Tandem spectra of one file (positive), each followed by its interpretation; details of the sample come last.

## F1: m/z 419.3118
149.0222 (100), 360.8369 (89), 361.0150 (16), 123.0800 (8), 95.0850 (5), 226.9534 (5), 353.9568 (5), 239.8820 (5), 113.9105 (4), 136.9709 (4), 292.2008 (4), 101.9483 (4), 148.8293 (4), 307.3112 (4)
Ion C26H43O4+, likely [M+H]+ of C26H42O4; structure open. Elutes at 5108 s.

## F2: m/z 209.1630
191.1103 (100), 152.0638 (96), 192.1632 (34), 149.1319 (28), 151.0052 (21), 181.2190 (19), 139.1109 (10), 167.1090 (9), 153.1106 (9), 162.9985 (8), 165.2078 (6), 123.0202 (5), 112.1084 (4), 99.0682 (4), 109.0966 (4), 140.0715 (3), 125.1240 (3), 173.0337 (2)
Composition C12H21N2O+; not identified further. This scan alone may not settle the call. Some main peaks are unassigned, so the spectrum may be mixed. Elutes at 5111 s.

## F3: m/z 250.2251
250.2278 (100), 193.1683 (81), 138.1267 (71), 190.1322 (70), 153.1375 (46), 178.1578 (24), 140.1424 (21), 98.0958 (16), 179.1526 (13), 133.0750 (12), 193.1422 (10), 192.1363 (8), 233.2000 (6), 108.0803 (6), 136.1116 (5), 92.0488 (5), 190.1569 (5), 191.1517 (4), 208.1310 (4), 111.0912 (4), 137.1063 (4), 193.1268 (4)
Small ions: 153.1375 C9H17N2+, 140.1424 C9H18N+, 138.1267 C9H16N+, 137.1063 C8H13N2+, 98.0958 C6H12N+, 92.0488 C6H6N+. Elutes at 5111 s.

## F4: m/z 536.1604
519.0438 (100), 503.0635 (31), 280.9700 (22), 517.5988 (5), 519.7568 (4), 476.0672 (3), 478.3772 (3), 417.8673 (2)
Likely siloxane background ion. This scan alone may not settle the call. (p = 0.93). Elutes at 5117 s.

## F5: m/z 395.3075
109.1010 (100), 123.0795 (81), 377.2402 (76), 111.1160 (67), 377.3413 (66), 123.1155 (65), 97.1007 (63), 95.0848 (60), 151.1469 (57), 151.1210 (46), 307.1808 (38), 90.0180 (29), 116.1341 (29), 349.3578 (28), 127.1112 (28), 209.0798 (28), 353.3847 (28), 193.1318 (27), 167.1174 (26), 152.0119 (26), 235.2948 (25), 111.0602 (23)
Small ions: 167.1174 C9H15N2O+, 151.1469 C11H19+, 127.1112 C8H15O+, 123.1155 C9H15+, 123.0795 C8H11O+, 111.1160 C8H15+, 109.1010 C8H13+, 97.1007 C7H13+, 95.0848 C7H11+. Elutes at 5117 s.

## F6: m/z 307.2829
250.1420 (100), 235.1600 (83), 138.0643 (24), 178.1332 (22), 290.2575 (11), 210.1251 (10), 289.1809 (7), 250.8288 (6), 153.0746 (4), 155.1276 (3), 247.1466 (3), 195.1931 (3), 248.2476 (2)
Composition C18H35N4+; not identified further. This scan alone may not settle the call. Some main peaks are unassigned, so the spectrum may be mixed. Elutes at 5127 s.

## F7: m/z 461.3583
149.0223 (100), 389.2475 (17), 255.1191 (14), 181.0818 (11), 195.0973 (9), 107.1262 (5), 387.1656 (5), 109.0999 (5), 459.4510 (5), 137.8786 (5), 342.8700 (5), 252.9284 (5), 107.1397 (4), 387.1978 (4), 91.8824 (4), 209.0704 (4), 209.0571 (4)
Ion C29H49O4+, likely [M+H]+ of C29H48O4; structure open. (p = 0.78). Elutes at 5128 s.
Fragment ions: 109.0999: C8H13+; 149.0223: C8H5O3+
Structure candidates for C29H48O4 [M+H]+, most likely first: 1-O-decyl 2-O-undecyl benzene-1,2-dicarboxylate, CCCCCCCCCCCOC(=O)c1ccccc1C(=O)OCCCCCCCCCC 20%; 2-henicosoxycarbonylbenzoic acid, CCCCCCCCCCCCCCCCCCCCCOC(=O)c1ccccc1C(=O)O 7%; other 73%

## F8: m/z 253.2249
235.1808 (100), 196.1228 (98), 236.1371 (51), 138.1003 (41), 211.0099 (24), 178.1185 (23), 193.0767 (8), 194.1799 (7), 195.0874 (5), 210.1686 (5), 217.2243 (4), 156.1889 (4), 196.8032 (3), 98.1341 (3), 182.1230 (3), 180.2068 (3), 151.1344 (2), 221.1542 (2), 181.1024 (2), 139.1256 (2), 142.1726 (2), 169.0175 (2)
Composition C15H29N2O+; not identified further. This scan alone may not settle the call. Some main peaks are unassigned, so the spectrum may be mixed. Elutes at 5137 s.

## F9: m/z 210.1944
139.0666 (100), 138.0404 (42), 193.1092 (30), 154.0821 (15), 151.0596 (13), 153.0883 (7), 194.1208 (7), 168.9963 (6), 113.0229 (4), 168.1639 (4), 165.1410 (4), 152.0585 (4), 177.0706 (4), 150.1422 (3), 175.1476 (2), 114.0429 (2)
Composition C12H24N3+; not identified further. This scan alone may not settle the call. Some main peaks are unassigned, so the spectrum may be mixed. Elutes at 5146 s.

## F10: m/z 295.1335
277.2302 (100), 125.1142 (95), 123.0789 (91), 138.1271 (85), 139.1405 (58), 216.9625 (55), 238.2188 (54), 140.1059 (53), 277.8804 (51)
Likely siloxane background ion. This scan alone may not settle the call. (p = 0.93). Elutes at 5157 s.

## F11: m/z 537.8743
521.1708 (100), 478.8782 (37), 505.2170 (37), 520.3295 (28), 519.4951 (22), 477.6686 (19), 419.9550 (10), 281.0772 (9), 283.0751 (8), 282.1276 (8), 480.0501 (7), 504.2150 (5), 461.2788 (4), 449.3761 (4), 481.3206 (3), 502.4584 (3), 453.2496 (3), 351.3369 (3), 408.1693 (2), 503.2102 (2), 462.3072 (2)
Likely inorganic or metal-containing ion. This scan alone may not settle the call. (p = 0.78). Elutes at 5164 s.

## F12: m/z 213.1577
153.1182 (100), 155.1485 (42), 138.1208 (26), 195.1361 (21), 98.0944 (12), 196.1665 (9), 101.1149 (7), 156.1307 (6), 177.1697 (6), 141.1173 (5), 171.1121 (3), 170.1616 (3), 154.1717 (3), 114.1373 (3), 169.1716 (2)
Composition C11H21N2O2+; not identified further. This scan alone may not settle the call. Some main peaks are unassigned, so the spectrum may be mixed. Elutes at 5166 s.

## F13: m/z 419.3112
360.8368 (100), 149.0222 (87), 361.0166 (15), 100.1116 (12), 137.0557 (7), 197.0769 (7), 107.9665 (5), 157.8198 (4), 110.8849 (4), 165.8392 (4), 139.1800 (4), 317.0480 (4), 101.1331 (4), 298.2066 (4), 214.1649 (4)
Best ion formula, uncertain: C26H43O4+. Elutes at 5167 s.

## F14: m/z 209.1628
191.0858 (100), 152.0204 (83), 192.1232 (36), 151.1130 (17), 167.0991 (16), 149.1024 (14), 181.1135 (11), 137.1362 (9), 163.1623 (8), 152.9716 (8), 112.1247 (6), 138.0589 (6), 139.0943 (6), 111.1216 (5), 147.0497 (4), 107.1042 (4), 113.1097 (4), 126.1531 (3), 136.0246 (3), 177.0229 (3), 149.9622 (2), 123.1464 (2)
Composition C12H21N2O+; not identified further. This scan alone may not settle the call. Some main peaks are unassigned, so the spectrum may be mixed. Elutes at 5173 s.

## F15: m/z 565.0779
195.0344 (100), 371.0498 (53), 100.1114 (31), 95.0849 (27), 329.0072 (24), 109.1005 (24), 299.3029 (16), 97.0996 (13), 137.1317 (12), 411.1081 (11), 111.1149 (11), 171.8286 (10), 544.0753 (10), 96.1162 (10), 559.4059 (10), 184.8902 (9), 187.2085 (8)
Tentative formulas, best first: C16H27N2O16P2+, score 0.66. The first would be C16H26N2O16P2 as [M+H]+. If C16H27N2O16P2+: assigned ions: 371.0498 C15H16O9P+, 329.0072 C7H9N2O13+, 137.1317 C10H17+, 109.1005 C8H13+, 100.1114 C6H14N+, 97.0996 C7H13+, 95.0849 C7H11+. Elutes at 5182 s.

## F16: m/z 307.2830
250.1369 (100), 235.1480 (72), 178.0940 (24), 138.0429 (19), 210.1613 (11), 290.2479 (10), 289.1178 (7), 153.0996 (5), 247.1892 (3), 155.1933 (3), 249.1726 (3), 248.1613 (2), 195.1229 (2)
Composition C18H35N4+; not identified further. This scan alone may not settle the call. Some main peaks are unassigned, so the spectrum may be mixed. Elutes at 5202 s.

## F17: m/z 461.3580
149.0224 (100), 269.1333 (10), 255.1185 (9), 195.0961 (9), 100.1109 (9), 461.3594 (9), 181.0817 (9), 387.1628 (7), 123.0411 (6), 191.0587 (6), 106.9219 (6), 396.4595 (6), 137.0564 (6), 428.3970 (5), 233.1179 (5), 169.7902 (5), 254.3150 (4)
Ion C29H49O4+, likely [M+H]+ of C29H48O4; structure open. Likely class: Benzene and substituted derivatives. (p = 0.77). Elutes at 5204 s.
Fragment ions: 149.0224: C8H5O3+; 461.3594: precursor
Structure candidates for C29H48O4 [M+H]+, most likely first: 1-O-decyl 2-O-undecyl benzene-1,2-dicarboxylate, CCCCCCCCCCCOC(=O)c1ccccc1C(=O)OCCCCCCCCCC 20%; 2-henicosoxycarbonylbenzoic acid, CCCCCCCCCCCCCCCCCCCCCOC(=O)c1ccccc1C(=O)O 7%; other 73%

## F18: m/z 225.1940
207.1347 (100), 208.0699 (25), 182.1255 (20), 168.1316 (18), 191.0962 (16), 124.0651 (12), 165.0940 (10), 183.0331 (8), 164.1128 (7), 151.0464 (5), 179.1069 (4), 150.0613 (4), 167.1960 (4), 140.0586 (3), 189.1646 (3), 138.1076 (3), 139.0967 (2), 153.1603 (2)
Composition C13H25N2O+; not identified further. This scan alone may not settle the call. Some main peaks are unassigned, so the spectrum may be mixed. Elutes at 5205 s.

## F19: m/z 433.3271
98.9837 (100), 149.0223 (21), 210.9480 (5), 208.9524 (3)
Best ion formula, uncertain: C27H45O4+. This scan alone may not settle the call. Some main peaks are unassigned, so the spectrum may be mixed. Elutes at 5207 s.

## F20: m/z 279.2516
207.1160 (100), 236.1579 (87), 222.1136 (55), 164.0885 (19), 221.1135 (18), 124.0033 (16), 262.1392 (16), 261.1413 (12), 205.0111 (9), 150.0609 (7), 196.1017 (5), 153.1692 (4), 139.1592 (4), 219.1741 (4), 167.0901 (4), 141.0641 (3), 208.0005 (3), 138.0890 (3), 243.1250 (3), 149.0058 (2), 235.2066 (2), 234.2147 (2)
Best ion formula, uncertain: C16H31N4+. This scan alone may not settle the call. Some main peaks are unassigned, so the spectrum may be mixed. Elutes at 5208 s.

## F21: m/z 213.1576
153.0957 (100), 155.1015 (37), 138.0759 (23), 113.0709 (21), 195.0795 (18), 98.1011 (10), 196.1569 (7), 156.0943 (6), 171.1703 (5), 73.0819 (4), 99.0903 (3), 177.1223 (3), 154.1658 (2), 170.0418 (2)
Best ion formula, uncertain: C11H21N2O2+. Some main peaks are unassigned, so the spectrum may be mixed. Elutes at 5226 s.

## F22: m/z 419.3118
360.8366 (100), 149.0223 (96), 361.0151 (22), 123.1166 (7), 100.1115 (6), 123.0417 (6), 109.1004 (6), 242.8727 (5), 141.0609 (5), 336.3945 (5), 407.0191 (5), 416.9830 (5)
Best ion formula, uncertain: C26H43O4+. Elutes at 5230 s.

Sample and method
Species: Mus musculus
Strain: C57BL/6J
Material: lung
Method: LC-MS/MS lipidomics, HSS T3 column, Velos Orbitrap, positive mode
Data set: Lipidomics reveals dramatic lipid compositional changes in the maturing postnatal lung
Keywords: lipidomics, metabolomics, lung, development, proteomics
Accession: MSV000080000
